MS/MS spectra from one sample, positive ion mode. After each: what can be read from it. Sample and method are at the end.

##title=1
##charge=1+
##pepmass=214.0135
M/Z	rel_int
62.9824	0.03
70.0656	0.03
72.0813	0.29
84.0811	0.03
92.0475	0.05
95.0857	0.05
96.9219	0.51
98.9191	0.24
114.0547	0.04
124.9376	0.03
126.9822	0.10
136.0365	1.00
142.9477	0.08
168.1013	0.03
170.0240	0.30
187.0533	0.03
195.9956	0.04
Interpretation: Mass differences fit CO2 to 170.0240. No formula scored well. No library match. Elutes at 1.5 min. Collision energy 30.

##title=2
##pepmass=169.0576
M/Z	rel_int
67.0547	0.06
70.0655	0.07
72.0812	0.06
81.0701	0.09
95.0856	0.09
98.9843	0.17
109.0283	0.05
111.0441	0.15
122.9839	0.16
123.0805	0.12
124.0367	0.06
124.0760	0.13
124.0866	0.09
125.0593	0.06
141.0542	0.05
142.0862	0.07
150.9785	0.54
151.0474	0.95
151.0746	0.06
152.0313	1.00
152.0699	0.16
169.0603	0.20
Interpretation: [M+Na]+ of C5H10N2O3; best candidate, uncertain: Glutamine, NC(=O)CCC(N)C(=O)O. (p = 0.52). Elutes at 1.7 min. Collision energy 30.
Ranked candidates for C5H10N2O3 [M+Na]+: Glutamine, NC(=O)CCC(N)C(=O)O (0.52) | Isoglutamine, NC(=O)C(N)CCC(=O)O (0.05) | 4-amino-4-formamidobutanoic acid, NC(CCC(=O)O)NC=O (0.04) | none of these (0.39)
Assigned peaks: 67.0547 = C5H7+ | 70.0655 = C4H8N+ (CH2NNaO3 lost) | 72.0812 = C4H10N+ (CNNaO3 lost) | 124.0367 = C4H7NNaO2+ (CH3NO lost) | 151.0474 = C5H8N2NaO2+ (H2O lost) | 152.0313 = C5H7NNaO3+ (NH3 lost)

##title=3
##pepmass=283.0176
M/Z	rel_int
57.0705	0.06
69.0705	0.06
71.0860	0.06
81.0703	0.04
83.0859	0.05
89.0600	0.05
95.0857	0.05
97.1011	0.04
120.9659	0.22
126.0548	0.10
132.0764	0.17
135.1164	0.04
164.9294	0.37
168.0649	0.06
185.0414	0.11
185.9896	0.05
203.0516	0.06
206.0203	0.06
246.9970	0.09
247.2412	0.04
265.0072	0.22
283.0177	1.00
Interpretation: Best ion formula, uncertain: C6H13NaO9P+. The spectrum may be mixed. Elutes at 1.8 min. Collision energy 30.

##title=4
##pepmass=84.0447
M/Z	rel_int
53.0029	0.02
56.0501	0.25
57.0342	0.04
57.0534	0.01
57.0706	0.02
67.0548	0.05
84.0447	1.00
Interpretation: C4H6NO+; most likely C4H5NO as [M+H]+. No structure assigned. (p = 0.75) The spectrum may be mixed. Elutes at 1.8 min. Collision energy 30.
Assigned peaks: 53.0029 = C3HO+ (CH5N lost) | 56.0501 = C3H6N+ (CO lost) | 57.0342 = C3H5O+ (HCN lost) | 84.0447 = C4H6NO+ precursor

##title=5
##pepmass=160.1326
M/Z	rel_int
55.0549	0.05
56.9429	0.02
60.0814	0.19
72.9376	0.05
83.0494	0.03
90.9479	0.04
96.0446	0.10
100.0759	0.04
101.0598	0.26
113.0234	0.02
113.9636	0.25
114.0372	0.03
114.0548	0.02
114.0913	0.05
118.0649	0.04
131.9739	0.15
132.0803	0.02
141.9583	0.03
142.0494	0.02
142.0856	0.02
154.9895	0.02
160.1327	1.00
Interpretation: Composition C8H18NO2+; not identified further. Elutes at 2.1 min. Collision energy 30.

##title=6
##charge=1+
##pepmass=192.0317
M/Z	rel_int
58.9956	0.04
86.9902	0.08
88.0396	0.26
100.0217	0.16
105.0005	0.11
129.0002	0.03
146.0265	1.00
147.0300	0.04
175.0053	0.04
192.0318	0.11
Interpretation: [M+H]+ of C6H9NO4S; best candidate, uncertain: 2-methyl-1,3-thiazolidine-2,4-dicarboxylic acid, CC1(C(=O)O)NC(C(=O)O)CS1. Class: Carboxylic acids and derivatives. (p = 0.50). Elutes at 2.1 min. Collision energy 30.
Ranked candidates for C6H9NO4S [M+H]+: 2-methyl-1,3-thiazolidine-2,4-dicarboxylic acid, CC1(C(=O)O)NC(C(=O)O)CS1 (0.50) | 2-(carboxymethyl)-1,3-thiazolidine-4-carboxylic acid, O=C(O)CC1NC(C(=O)O)CS1 (0.08) | 2-methyl-1,3-thiazolidine-2,5-dicarboxylic acid, CC1(C(=O)O)NCC(C(=O)O)S1 (0.05) | thiomorpholine-3,5-dicarboxylic acid, O=C(O)C1CSCC(C(=O)O)N1 (0.04) | none of these (0.33)
Assigned peaks: 58.9956 = C2H3S+ | 86.9902 = C3H3OS+ | 88.0396 = C3H6NO2+ | 100.0217 = C4H6NS+ (C2H4O4 lost) | 105.0005 = C3H5O2S+ (C3H5NO2 lost) | 146.0265 = C5H8NO2S+ (CH2O2 lost) | 175.0053 = C6H7O4S+ (NH3 lost) | 192.0318 = C6H10NO4S+ precursor

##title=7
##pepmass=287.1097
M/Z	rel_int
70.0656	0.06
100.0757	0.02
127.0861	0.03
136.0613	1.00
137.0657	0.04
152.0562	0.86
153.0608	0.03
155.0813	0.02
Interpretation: Small ions: 136.0613 C5H6N5+, 70.0656 C4H8N+. Commonly read as 136.0613 (protonated adenine), though other structures fit. No formula scored well. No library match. Elutes at 2.1 min. Collision energy 30.

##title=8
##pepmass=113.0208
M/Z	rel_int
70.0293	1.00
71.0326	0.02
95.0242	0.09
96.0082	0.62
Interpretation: Best ion formula, uncertain: C3H6NaO3+. The spectrum may be mixed. Elutes at 2.1 min. Collision energy 30.

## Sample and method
Source: Homo sapiens
Time: 72 h pyruvate deprivation
Method: positive mode, HSS T3 reversed phase
Treatment: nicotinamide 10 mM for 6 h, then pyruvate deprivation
Strain: RKO
Material: colorectal cancer cells
Sample metadata: genotype: wild-type
Title: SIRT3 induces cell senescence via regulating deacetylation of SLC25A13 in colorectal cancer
